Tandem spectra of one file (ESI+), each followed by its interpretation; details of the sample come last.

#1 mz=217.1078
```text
55.0552   6 = C4H7+ (C6H10O5 lost)
83.0500   11 = C5H7O+ (C5H10O4 lost)
85.0656   3
89.0606   13 = C4H9O2+ (C6H8O3 lost)
101.0604   12 = C5H9O2+ (C5H8O3 lost)
111.0447   57 = C6H7O2+ (C4H10O3 lost)
120.0813   5
127.0760   3
129.0551   13 = C6H9O3+ (C4H8O2 lost)
142.1595   5
146.0604   4
155.0706   100 = C8H11O3+ (C2H6O2 lost)
156.0742   7
173.0813   92 = C8H13O4+ (C2H4O lost)
174.0846   6
199.0970   7 = C10H15O4+ (H2O lost)
217.1078   51 = C10H17O5+ (precursor)
```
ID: Tentatively Lactone G (AA-DEG), O=C1CCCCC(=O)OCCOCCO1 (C10H16O5, [M+H]+). Estimated probability 0.62. Elutes at 7.5 min.
Candidates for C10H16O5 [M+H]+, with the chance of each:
  Lactone G (AA-DEG), O=C1CCCCC(=O)OCCOCCO1 (0.62)
  none of these (0.38)

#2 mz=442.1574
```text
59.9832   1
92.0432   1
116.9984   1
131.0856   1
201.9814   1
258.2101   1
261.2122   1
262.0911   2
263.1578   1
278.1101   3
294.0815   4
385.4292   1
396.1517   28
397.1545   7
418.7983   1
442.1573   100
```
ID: Candidate ion formulas, none certain: C20H29ClN3O4S+, score 0.16. Precursor loses CH2O2 to 396.1517. Elutes at 7.7 min.

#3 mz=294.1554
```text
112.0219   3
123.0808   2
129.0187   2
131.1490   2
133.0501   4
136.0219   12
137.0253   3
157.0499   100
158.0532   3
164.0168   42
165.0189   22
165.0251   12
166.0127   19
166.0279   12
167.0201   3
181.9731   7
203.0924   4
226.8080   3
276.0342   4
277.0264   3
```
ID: C12H24NO7+; most likely C12H20O7 as [M+NH4]+. No structure assigned. Elutes at 7.9 min.

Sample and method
Species: Homo sapiens
Instrument: Q Exactive
Study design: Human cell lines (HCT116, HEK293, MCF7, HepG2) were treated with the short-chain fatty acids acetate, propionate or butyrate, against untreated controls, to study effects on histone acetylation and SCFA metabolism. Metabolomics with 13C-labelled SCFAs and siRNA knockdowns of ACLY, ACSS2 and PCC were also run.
Sample: treatment: untreated; time: 24 h; material: cultured cells
Dataset: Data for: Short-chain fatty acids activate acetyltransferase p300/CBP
